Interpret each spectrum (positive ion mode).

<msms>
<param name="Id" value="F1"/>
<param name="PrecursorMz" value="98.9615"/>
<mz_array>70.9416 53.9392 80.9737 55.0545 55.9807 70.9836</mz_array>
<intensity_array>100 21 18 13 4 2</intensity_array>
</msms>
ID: Likely inorganic or metal-containing ion. Estimated probability 0.80.

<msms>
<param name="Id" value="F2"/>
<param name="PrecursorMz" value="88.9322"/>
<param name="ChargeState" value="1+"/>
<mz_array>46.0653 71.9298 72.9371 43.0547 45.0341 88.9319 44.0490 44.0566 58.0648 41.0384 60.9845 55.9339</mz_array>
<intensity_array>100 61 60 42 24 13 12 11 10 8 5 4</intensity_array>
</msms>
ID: Likely iron adduct ion: FeHO2+. Estimated probability 0.97.

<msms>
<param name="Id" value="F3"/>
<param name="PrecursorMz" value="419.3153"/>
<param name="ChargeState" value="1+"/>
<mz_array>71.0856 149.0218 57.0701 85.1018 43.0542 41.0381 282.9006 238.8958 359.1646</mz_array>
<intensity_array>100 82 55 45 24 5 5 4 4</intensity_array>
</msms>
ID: Ion formula probably C26H43O4+. This spectrum alone may not be enough to confirm it. Estimated probability 0.73.
Annotated peaks: 85.1018 C6H13+; 71.0856 C5H11+; 57.0701 C4H9+; 43.0542 C3H7+; 41.0381 C3H5+

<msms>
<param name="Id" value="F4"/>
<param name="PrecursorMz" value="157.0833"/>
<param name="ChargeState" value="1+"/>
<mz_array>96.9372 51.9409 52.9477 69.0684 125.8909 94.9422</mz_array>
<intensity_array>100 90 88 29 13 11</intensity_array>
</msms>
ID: Likely inorganic or metal-containing ion. Estimated probability 0.80.

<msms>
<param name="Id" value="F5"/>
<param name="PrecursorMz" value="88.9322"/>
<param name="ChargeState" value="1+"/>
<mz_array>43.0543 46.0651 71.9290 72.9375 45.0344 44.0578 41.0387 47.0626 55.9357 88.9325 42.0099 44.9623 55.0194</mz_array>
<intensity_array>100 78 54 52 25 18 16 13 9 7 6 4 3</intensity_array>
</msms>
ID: Likely iron adduct ion: FeHO2+. Estimated probability 0.97.

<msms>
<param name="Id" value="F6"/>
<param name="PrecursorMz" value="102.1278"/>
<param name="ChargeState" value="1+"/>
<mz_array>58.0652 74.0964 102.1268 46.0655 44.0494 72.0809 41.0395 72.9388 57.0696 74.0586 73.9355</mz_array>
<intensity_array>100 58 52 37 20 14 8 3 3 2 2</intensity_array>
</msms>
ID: Likely Triethylamine, CCN(CC)CC (C6H15N, [M+H]+). Class: Organonitrogen compounds. Estimated probability 0.80.
Candidates for C6H15N [M+H]+, with the chance of each: Triethylamine, CCN(CC)CC, p=0.80; something else, p=0.20
Annotated peaks: 102.1268 C6H16N+ precursor; 74.0964 C4H12N+; 72.0809 C4H10N+; 58.0652 C3H8N+; 46.0655 C2H8N+; 44.0494 C2H6N+; 41.0395 C3H5+

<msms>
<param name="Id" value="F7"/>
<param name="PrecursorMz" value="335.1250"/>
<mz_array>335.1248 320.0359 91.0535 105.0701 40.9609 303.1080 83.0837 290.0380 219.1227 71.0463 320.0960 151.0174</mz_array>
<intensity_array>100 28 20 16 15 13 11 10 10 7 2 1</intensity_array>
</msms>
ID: Ion formula probably C19H20NaO4+.

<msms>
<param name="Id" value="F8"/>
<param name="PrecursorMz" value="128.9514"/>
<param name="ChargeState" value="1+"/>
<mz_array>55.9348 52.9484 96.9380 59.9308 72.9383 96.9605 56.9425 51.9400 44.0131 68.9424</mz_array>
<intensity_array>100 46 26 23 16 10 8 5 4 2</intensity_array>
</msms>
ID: Likely inorganic or metal-containing ion. Estimated probability 0.80.

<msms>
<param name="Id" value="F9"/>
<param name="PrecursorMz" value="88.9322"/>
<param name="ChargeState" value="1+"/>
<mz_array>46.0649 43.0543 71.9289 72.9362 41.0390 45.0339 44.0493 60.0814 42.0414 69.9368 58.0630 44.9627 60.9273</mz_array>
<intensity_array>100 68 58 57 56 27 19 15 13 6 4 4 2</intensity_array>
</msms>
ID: Likely iron adduct ion: FeHO2+. Estimated probability 0.97.

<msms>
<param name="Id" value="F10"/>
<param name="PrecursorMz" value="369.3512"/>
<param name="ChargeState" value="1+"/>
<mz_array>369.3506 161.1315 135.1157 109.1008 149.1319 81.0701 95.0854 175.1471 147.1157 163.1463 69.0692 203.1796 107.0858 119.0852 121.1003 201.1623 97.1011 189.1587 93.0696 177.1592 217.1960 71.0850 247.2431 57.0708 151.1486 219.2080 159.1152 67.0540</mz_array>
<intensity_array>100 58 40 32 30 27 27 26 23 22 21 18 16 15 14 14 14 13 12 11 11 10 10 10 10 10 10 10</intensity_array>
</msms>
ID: [M+H-H2O]+ of C27H46O; best candidate, uncertain: Cholesterol, CC(C)CCCC(C)C1CCC2C3CC=C4CC(O)CCC4(C)C3CCC12C. Class: Steroids and steroid derivatives. Estimated probability 0.59.
Candidates for C27H46O [M+H-H2O]+, with the chance of each: Cholesterol, CC(C)CCCC(C)C1CCC2C3CC=C4CC(O)CCC4(C)C3CCC12C, p=0.59; something else, p=0.41
Annotated peaks: 369.3506 C27H45+ precursor; 203.1796 C15H23+; 175.1471 C13H19+; 161.1315 C12H17+; 151.1486 C11H19+; 149.1319 C11H17+; 147.1157 C11H15+; 135.1157 C10H15+; 121.1003 C9H13+; 119.0852 C9H11+; 109.1008 C8H13+; 107.0858 C8H11+; 97.1011 C7H13+; 95.0854 C7H11+; 93.0696 C7H9+; 81.0701 C6H9+; 71.0850 C5H11+; 69.0692 C5H9+; 67.0540 C5H7+

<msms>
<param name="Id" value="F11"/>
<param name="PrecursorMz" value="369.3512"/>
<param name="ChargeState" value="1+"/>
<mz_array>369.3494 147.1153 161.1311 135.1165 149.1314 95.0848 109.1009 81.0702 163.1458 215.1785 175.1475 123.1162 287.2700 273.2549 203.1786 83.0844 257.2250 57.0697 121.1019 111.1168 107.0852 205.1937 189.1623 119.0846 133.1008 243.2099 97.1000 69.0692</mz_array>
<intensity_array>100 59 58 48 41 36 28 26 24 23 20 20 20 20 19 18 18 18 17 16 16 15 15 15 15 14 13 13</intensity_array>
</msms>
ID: [M+H-H2O]+ of C27H46O; best candidate, uncertain: Cholesterol, CC(C)CCCC(C)C1CCC2C3CC=C4CC(O)CCC4(C)C3CCC12C. Estimated probability 0.59.
Candidates for C27H46O [M+H-H2O]+, with the chance of each: Cholesterol, CC(C)CCCC(C)C1CCC2C3CC=C4CC(O)CCC4(C)C3CCC12C, p=0.59; something else, p=0.41
Annotated peaks: 369.3494 C27H45+ precursor; 257.2250 C19H29+; 243.2099 C18H27+; 215.1785 C16H23+; 205.1937 C15H25+; 203.1786 C15H23+; 175.1475 C13H19+; 149.1314 C11H17+; 135.1165 C10H15+; 133.1008 C10H13+; 123.1162 C9H15+; 119.0846 C9H11+; 111.1168 C8H15+; 109.1009 C8H13+; 107.0852 C8H11+; 97.1000 C7H13+; 95.0848 C7H11+; 83.0844 C6H11+; 81.0702 C6H9+; 69.0692 C5H9+; 57.0697 C4H9+

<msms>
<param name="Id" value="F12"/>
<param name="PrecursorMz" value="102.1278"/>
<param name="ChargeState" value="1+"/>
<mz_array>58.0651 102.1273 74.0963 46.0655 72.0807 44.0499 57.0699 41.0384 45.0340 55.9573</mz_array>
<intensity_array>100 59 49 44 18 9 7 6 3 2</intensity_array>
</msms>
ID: Likely Triethylamine, CCN(CC)CC (C6H15N, [M+H]+). Class: Organonitrogen compounds. Estimated probability 0.80.
Candidates for C6H15N [M+H]+, with the chance of each: Triethylamine, CCN(CC)CC, p=0.80; something else, p=0.20
Annotated peaks: 102.1273 C6H16N+ precursor; 74.0963 C4H12N+; 72.0807 C4H10N+; 58.0651 C3H8N+; 57.0699 C4H9+; 46.0655 C2H8N+; 44.0499 C2H6N+; 41.0384 C3H5+

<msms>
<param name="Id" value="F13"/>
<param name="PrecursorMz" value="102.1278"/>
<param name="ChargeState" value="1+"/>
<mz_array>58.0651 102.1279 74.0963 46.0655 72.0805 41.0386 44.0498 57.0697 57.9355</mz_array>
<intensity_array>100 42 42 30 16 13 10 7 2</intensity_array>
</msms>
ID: Likely Triethylamine, CCN(CC)CC (C6H15N, [M+H]+). Class: Organonitrogen compounds. Estimated probability 0.80.
Candidates for C6H15N [M+H]+, with the chance of each: Triethylamine, CCN(CC)CC, p=0.80; something else, p=0.20
Annotated peaks: 102.1279 C6H16N+ precursor; 74.0963 C4H12N+; 72.0805 C4H10N+; 58.0651 C3H8N+; 57.0697 C4H9+; 46.0655 C2H8N+; 44.0498 C2H6N+; 41.0386 C3H5+

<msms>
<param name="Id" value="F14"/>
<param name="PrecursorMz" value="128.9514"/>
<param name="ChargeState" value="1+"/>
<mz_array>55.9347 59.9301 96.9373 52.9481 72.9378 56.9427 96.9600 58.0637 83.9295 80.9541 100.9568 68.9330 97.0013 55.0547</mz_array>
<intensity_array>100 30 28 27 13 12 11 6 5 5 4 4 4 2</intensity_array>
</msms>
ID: Likely inorganic or metal-containing ion. Estimated probability 0.80.

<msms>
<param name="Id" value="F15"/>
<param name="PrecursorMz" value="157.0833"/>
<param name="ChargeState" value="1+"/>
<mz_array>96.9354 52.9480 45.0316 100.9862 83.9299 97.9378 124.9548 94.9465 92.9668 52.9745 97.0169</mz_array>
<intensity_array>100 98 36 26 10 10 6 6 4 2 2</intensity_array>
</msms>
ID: Likely inorganic or metal-containing ion. Estimated probability 0.80.

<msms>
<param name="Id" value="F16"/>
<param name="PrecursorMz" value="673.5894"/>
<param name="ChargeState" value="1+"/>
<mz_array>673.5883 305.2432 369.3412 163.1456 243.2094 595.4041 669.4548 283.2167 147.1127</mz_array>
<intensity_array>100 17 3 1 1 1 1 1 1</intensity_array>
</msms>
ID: Likely formula C45H78O2 ([M+Na]+, ion C45H78NaO2+). Class: Steroids and steroid derivatives. Estimated probability 0.77.
Annotated peaks: 673.5883 C45H78NaO2+ precursor; 305.2432 C18H34NaO2+

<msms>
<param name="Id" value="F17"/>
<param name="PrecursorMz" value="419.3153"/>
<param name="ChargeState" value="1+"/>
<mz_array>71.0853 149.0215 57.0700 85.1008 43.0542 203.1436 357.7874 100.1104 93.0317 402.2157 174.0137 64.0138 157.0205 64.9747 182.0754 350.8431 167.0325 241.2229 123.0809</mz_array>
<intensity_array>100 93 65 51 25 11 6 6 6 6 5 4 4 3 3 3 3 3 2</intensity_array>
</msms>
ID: Ion formula probably C26H43O4+. This spectrum alone may not be enough to confirm it. Estimated probability 0.76.
Annotated peaks: 85.1008 C6H13+; 71.0853 C5H11+; 57.0700 C4H9+; 43.0542 C3H7+

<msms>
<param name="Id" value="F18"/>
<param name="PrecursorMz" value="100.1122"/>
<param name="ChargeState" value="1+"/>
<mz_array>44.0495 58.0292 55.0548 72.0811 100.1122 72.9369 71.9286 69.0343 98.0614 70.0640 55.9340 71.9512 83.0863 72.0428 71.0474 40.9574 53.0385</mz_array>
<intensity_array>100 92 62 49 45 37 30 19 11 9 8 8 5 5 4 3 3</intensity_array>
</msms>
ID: Ion formula probably C6H14N+. This spectrum alone may not be enough to confirm it. Estimated probability 0.84.
Candidates for C6H13N [M+H]+, with the chance of each: CC1CCCCN1, p=0.09; Cyclohexylamine, NC1CCCCC1, p=0.05; something else, p=0.86
Annotated peaks: 100.1122 C6H14N+ precursor; 83.0863 C6H11+; 72.0811 C4H10N+; 70.0640 C4H8N+; 55.0548 C4H7+; 44.0495 C2H6N+

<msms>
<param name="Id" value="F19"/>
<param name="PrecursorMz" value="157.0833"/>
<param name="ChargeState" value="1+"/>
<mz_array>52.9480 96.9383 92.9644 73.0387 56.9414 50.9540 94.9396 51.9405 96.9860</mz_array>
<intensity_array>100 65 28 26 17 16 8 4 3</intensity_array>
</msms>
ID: Likely inorganic or metal-containing ion. Estimated probability 0.80.

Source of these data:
Sample origin: Homo sapiens
Mass spectrometer: 6545 Q-TOF LC/MS
Data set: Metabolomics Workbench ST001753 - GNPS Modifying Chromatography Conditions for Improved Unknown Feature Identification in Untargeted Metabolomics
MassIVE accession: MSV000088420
